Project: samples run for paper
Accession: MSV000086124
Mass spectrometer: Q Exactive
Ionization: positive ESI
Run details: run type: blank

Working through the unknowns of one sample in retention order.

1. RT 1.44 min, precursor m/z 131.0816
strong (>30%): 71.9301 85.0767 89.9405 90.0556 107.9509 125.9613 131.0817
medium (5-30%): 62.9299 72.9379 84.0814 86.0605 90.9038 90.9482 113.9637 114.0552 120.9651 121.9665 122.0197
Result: Ion formula probably C5H11N2O2+.

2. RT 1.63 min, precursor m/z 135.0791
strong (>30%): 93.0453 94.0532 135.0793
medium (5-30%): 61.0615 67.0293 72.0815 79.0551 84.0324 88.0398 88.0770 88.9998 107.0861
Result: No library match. No confident formula. Small ions: 88.0770 C4H10NO+, 79.0551 C6H7+, 72.0815 C4H10N+, 67.0293 C3H3N2+.

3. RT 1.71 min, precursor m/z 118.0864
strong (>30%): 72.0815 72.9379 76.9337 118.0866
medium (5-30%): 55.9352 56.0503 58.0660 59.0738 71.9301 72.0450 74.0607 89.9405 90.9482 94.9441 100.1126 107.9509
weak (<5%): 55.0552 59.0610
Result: Composition C5H12NO2+; not identified further.

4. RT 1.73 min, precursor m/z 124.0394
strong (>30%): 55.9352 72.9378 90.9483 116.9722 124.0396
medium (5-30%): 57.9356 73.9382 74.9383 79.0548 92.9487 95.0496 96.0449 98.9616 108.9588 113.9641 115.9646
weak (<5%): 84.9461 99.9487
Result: Likely inorganic or metal-containing ion. (p = 0.80)

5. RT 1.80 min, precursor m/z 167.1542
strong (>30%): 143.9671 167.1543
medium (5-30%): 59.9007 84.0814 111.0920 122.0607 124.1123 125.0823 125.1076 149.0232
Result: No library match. No confident formula. Mass differences fit C3H6 to 125.1076, C4H8 to 111.0920. Small ions: 84.0814 C5H10N+. Possible markers: 84.0814 (lysine or pipecolate immonium).

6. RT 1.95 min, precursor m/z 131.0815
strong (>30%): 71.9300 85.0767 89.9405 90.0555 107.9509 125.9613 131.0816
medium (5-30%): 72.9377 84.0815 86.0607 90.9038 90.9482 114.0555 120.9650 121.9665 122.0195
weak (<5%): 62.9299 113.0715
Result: Ion formula probably C5H11N2O2+.

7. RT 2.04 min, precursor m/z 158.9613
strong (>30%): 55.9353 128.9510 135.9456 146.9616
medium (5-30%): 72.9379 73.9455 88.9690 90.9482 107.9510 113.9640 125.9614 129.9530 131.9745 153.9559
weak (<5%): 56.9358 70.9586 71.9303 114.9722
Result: Likely inorganic or metal-containing ion. (p = 0.80)

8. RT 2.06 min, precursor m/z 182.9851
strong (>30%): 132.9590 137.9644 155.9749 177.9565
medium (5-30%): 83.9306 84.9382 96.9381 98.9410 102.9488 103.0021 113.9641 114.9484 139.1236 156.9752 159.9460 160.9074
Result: Likely inorganic or metal-containing ion. (p = 0.80)

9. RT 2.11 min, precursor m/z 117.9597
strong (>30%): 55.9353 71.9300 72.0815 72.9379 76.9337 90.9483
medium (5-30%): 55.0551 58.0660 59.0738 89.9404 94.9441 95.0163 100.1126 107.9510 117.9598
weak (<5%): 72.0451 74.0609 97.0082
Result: Likely inorganic or metal-containing ion. (p = 0.80)

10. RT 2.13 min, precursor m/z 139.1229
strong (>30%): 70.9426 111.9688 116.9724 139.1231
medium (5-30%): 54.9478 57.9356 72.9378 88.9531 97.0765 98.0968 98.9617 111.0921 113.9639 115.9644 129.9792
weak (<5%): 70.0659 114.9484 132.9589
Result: Ion formula probably C8H15N2+. The call may need more than this one scan. Much of the strong signal is not assigned to this ion.

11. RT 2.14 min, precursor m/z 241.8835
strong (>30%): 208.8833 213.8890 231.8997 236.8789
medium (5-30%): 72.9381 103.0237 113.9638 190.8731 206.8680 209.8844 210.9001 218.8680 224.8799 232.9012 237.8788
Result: Likely inorganic or metal-containing ion. (p = 0.80)

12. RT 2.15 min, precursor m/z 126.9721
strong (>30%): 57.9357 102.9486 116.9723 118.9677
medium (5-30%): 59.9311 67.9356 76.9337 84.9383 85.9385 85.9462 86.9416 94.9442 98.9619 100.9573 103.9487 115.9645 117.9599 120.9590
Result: Likely inorganic or metal-containing ion. (p = 0.80)

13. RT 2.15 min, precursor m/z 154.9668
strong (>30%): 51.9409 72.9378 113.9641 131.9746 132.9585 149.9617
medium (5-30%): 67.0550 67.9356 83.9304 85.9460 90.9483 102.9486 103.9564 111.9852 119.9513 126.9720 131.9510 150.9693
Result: Likely inorganic or metal-containing ion. (p = 0.80)

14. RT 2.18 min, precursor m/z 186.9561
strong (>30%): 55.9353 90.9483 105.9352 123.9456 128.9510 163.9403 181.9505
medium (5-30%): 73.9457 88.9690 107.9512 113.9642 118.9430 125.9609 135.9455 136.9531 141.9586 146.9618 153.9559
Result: Likely inorganic or metal-containing ion. (p = 0.80)

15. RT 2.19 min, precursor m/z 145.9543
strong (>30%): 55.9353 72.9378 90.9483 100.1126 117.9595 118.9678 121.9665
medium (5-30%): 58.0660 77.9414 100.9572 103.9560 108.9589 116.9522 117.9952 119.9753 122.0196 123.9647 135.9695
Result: Likely inorganic or metal-containing ion. (p = 0.80)

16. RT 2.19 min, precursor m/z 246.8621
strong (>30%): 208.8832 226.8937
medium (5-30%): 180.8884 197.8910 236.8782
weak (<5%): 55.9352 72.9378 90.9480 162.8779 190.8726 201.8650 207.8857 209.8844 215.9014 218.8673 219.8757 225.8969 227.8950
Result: Likely inorganic or metal-containing ion. (p = 0.80)

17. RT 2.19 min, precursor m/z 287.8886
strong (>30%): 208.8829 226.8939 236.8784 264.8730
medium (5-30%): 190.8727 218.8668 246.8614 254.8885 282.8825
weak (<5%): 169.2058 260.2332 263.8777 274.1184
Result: Likely inorganic or metal-containing ion. (p = 0.80)

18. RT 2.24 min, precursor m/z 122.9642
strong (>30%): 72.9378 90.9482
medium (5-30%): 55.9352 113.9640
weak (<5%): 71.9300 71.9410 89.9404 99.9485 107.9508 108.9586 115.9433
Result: Likely inorganic or metal-containing ion. (p = 0.80)

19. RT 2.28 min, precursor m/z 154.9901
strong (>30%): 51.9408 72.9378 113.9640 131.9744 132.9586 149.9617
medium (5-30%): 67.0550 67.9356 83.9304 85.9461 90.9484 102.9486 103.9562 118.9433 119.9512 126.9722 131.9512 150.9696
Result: Likely inorganic or metal-containing ion. (p = 0.80)

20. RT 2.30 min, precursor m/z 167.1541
strong (>30%): 125.1076 [C7H13N2+ loss of C3H6] 167.1544 [C10H19N2+ precursor]
medium (5-30%): 117.9598 139.1232 [C8H15N2+ loss of C2H4] 143.9669 149.0235
weak (<5%): 70.0659 [C4H8N+ loss of C6H11N] 93.0704 [C7H9+ loss of C3H10N2] 107.0498 107.0861 [C8H11+ loss of C2H8N2] 118.9677 123.0920 [C7H11N2+ loss of C3H8] 124.1125 [C8H14N+ loss of C2H5N] 125.0824 125.9645 126.1283 [C8H16N+ loss of C2H3N] 135.9701 142.9676
Result: Ion formula probably C10H19N2+. (p = 0.84)

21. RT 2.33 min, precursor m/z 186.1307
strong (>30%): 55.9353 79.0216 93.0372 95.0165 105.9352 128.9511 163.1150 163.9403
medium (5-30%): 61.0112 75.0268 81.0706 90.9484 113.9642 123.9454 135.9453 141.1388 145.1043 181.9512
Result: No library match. No confident formula.

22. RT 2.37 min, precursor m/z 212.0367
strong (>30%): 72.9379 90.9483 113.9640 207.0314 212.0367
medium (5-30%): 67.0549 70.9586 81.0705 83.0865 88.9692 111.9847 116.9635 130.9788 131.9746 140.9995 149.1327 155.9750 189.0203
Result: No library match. No confident formula. Mass differences fit C4H8 to 155.9750.

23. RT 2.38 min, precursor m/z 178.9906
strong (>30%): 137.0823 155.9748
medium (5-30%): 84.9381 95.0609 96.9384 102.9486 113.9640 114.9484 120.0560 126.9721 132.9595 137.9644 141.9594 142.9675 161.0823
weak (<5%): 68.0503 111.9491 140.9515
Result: Likely inorganic or metal-containing ion. (p = 0.80)

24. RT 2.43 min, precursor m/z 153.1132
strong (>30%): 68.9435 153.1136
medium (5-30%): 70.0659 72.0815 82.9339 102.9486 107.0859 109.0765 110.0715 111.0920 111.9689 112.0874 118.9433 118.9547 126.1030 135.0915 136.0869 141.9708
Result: Composition C7H13N4+; not identified further.

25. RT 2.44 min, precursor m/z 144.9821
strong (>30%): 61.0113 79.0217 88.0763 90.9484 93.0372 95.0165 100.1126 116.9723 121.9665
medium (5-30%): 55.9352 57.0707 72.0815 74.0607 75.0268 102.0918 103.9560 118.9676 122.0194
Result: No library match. No confident formula.
